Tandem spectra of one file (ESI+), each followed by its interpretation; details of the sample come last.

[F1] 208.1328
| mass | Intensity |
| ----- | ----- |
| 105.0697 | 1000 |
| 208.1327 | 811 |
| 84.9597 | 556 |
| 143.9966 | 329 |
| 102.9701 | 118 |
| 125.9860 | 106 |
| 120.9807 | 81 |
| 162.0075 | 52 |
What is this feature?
Ion formula C12H18NO2+; adduct and structure open. Eluted at 173 s.

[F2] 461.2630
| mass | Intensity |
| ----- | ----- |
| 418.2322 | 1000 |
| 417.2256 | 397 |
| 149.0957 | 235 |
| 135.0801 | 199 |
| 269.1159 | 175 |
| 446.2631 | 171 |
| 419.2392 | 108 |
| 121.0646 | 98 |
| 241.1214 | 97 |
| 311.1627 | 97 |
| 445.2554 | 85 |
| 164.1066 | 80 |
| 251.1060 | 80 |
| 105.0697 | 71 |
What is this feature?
Tentative composition C25H37N2O6+. Confidence 0.61. Eluted at 372 s.
Annotated peaks: 418.2322: C24H34O6+•; 417.2256: C24H33O6+ (loss of CH4N2); 311.1627: C20H23O3+; 269.1159: C17H17O3+; 251.1060: C17H15O2+; 241.1214: C16H17O2+; 164.1066: C10H14NO+; 149.0957: C10H13O+; 135.0801: C9H11O+; 121.0646: C8H9O+; 105.0697: C8H9+

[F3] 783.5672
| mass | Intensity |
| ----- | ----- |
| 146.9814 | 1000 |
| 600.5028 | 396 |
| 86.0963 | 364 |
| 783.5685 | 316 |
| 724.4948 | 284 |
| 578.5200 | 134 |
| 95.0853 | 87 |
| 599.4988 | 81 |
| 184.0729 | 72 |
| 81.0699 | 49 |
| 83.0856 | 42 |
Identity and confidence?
Likely the lipid PC 34:1 (C42H82NO8P, [M+Na]+). What was isolated is the M+1 isotope of that ion. Confidence 0.74. Eluted at 419 s.

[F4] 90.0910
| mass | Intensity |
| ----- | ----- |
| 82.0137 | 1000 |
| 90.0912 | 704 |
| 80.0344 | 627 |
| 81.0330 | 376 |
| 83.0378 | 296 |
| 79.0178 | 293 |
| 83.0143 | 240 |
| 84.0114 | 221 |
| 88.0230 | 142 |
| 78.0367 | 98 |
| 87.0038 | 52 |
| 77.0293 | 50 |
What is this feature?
Tentative composition C4H12NO+. Some main peaks are unassigned, so the spectrum may be mixed. Eluted at 17 s.

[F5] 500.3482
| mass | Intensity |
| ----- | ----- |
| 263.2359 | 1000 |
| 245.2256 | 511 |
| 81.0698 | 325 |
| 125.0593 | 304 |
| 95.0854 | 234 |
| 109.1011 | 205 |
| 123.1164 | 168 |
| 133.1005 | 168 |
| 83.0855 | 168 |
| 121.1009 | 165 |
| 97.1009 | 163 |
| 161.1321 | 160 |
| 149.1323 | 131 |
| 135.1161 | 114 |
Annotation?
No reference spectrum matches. Ranked ion formulas (unconfirmed): C27H51NO5P+, score 0.32. By mass alone: 161.1321 C12H17+, 149.1323 C11H17+, 135.1161 C10H15+, 133.1005 C10H13+, 125.0593 C7H9O2+, 123.1164 C9H15+, 121.1009 C9H13+, 109.1011 C8H13+, 97.1009 C7H13+, 95.0854 C7H11+, 83.0855 C6H11+, 81.0698 C6H9+. Eluted at 413 s.

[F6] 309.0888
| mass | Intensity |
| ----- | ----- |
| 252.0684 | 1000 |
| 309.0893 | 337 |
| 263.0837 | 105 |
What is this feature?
Tentative composition C14H17N2O4S+. Confidence 0.52. Eluted at 204 s.
Annotated peaks: 309.0893: C14H17N2O4S+ (precursor); 263.0837: C13H15N2O2S+ (loss of CH2O2); 252.0684: C12H14NO3S+ (loss of C2H3NO)

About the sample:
Organism: Homo sapiens
Acquired on: Q Exactive
This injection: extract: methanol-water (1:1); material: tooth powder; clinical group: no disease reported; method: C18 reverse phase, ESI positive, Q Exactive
Dataset: phase2 1000 teeth
